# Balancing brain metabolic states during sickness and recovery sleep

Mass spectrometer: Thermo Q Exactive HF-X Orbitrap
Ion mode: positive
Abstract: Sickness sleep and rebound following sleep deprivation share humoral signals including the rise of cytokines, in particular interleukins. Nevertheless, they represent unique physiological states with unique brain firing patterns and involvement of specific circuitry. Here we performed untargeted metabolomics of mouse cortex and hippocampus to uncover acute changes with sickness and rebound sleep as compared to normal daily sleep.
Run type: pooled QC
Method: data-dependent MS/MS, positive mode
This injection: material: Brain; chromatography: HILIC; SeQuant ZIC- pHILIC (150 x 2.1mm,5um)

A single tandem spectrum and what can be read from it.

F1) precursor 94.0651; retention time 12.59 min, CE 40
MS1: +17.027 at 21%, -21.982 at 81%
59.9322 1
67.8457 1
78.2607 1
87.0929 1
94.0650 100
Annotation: Best ion formula, uncertain: C6H8N+. Possibly formed in the source.
